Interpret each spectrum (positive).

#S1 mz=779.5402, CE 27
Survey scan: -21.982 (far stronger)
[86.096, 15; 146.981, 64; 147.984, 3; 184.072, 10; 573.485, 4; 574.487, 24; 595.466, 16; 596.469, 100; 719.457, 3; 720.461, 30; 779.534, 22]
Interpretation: Precursor loses C3H9N to 720.461. Fragments with one fitting formula: 86.096 C5H12N+. No formula scored well. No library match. Retention time: 10.4 min.

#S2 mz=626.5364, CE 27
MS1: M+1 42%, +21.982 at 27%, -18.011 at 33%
[81.069, 7 (C6H9+); 95.085, 8 (C7H11+); 99.080, 9 (C6H11O+); 109.101, 10 (C8H13+); 135.116, 7 (C10H15+); 147.116, 8 (C11H15+); 149.131, 12 (C11H17+); 155.106, 16 (C9H15O2+); 159.116, 7 (C12H15+); 165.126, 8 (C11H17O+); 173.116, 18 (C9H17O3+); 177.126, 5 (C12H17O+); 187.132, 17 (C10H19O3+); 195.136, 24 (C12H19O2+); 227.163, 9 (C13H23O3+); 243.209, 5 (C18H27+); 261.220, 8 (C18H29O+); 277.214, 24 (C18H29O2+); 279.230, 27 (C18H31O2+); 295.224, 7 (C18H31O3+); 309.240, 10 (C19H33O3+); 311.256, 9 (C19H35O3+); 313.271, 100 (C19H37O3+); 327.251, 5 (C19H35O4+); 337.272, 4 (C21H37O3+); 339.287, 16 (C21H39O3+); 353.266, 35 (C21H37O4+); 591.494, 62 (C37H67O5+)]
Interpretation: Best ion formula, uncertain: C37H72NO6+. Retention time: 10.3 min.

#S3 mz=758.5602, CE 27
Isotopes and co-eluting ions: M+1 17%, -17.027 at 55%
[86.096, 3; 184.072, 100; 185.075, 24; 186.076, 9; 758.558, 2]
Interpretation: Probably PC 34:3, C42H78NO8P, as [M+H]+. The selected precursor is its M+2 isotope peak. Retention time: 10.3 min.

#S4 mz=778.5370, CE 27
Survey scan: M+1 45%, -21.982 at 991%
[86.096, 14 (C5H12N+); 146.981, 59 (C2H5NaO4P+); 184.072, 3; 439.219, 3; 465.235, 2; 573.484, 24; 595.466, 100; 719.458, 31 (C39H69NaO8P+); 778.530, 19 (precursor)]
Interpretation: Best ion formula, uncertain: C42H78NNaO8P+. Retention time: 10.3 min.

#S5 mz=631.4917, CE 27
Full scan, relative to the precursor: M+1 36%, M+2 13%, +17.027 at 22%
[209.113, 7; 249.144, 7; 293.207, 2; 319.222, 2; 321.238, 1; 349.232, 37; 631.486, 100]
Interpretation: Tentative formulas, best first: C37H68NaO6+ 0.37. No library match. Retention time: 10.3 min.

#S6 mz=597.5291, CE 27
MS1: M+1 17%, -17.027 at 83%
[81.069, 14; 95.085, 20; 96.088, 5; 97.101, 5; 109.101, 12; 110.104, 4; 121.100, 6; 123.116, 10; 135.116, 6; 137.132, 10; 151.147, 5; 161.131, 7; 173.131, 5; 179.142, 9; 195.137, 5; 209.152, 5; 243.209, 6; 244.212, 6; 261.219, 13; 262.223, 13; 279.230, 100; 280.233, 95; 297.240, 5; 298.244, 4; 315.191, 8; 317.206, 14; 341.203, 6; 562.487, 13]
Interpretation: Likely formula C36H66O5 ([M+NH4]+, ion C36H70NO5+). The selected precursor is its M+1 isotope peak. Retention time: 10.2 min.

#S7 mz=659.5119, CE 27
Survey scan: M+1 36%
[105.069, 2; 189.162, 3; 206.189, 100 (C14H24N+); 234.220, 7 (C16H28N+); 336.324, 6 (C22H42NO+); 500.479, 74 (C34H62NO+); 518.490, 8 (C34H64NO2+); 659.517, 8]
Interpretation: Probably PE-Cer 34:2;O2, C36H71N2O6P, as [M+H]+. Retention time: 10.4 min.

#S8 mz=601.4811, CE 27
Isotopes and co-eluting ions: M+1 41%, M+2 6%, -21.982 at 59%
[95.085, 1 (C7H11+); 149.073, 1; 195.098, 1 (C9H16NaO3+); 301.212, 1 (C18H30NaO2+); 317.206, 1 (C18H30NaO3+); 319.222, 11 (C18H32NaO3+); 321.238, 1 (C18H34NaO3+); 394.366, 1; 471.394, 1; 566.483, 1; 583.446, 1; 601.476, 100 (precursor)]
Interpretation: Best ion formula, uncertain: C36H66NaO5+. This ion alone may not settle the call. Retention time: 10.3 min.

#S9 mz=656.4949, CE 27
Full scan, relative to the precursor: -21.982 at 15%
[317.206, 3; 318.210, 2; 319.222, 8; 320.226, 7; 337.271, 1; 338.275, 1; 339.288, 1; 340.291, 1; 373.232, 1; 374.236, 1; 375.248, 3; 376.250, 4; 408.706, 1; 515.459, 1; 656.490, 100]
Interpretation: Best ion formula, uncertain: C39H68NaO6+. The selected precursor is its M+1 isotope peak. Retention time: 10.2 min.

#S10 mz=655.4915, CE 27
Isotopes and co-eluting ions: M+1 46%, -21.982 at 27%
[317.206, 5 (C18H30NaO3+); 319.222, 15 (C18H32NaO3+); 337.271, 2 (C21H37O3+); 340.289, 1; 341.303, 1; 373.232, 2 (C21H34NaO4+); 375.248, 5 (C21H36NaO4+); 514.456, 1; 655.486, 100 (precursor)]
Interpretation: Likely formula C39H68O6 ([M+Na]+, ion C39H68NaO6+). Retention time: 10.2 min.

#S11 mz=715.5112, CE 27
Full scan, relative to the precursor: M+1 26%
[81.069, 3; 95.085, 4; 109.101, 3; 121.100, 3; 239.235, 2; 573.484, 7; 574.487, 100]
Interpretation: Composition C39H73NO8P+; not identified further. The selected precursor is its M+1 isotope peak. Retention time: 10.4 min.

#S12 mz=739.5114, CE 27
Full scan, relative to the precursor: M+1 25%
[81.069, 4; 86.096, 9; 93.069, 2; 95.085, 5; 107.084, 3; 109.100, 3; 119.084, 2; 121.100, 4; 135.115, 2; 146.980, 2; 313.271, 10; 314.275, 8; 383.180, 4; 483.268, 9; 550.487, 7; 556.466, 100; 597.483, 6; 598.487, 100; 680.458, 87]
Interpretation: Composition C41H73NO8P+; not identified further. The selected precursor is its M+1 isotope peak. Retention time: 10.2 min.

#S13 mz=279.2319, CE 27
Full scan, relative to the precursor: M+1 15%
[79.054, 4 (C6H7+); 81.069, 52 (C6H9+); 83.085, 5 (C6H11+); 93.069, 13 (C7H9+); 95.085, 60 (C7H11+); 97.064, 5 (C6H9O+); 99.080, 4 (C6H11O+); 105.069, 5 (C8H9+); 107.085, 14 (C8H11+); 109.100, 26 (C8H13+); 121.100, 18 (C9H13+); 123.116, 14 (C9H15+); 131.085, 6 (C10H11+); 133.100, 6 (C10H13+); 135.116, 10 (C10H15+); 137.132, 10 (C10H17+); 147.116, 8 (C11H15+); 148.845, 4; 149.022, 100; 149.095, 6 (C10H13O+); 149.132, 9 (C11H17+); 159.116, 5; 163.147, 5 (C12H19+); 173.131, 8; 195.100, 5; 219.055, 5; 261.219, 7 (C18H29O+); 279.230, 19 (precursor)]
Interpretation: Composition C18H31O2+; not identified further. May be an in-source fragment. Retention time: 10.2 min.

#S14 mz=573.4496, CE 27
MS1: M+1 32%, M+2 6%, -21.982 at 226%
[81.069, 4; 95.085, 4; 109.101, 3; 121.100, 2; 299.195, 3; 317.206, 100 (C18H30NaO3+); 473.357, 2; 573.444, 87 (precursor)]
Interpretation: Best ion formula, uncertain: C34H62NaO5+. Retention time: 10.4 min.

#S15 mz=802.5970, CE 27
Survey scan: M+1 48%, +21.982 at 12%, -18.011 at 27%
[86.096, 6 (C5H12N+); 146.981, 11; 184.072, 100 (C5H15NO4P+); 597.483, 4 (C32H70O7P+); 619.465, 24 (C34H68O7P+); 743.457, 6; 802.593, 3 (precursor)]
Interpretation: Probably PC 36:2;O, C44H84NO9P, as [M+H]+. Retention time: 10.3 min.

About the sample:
Organism or sample type: Helicoverpa armigera
MS platform: Thermo Fusion Tribrid Orbitrap
Run details: medium: artificial diet; treatment: artificial diet (control); time: late response (48 h); method: positive mode; material: whole larvae; sample source: Late
Dataset: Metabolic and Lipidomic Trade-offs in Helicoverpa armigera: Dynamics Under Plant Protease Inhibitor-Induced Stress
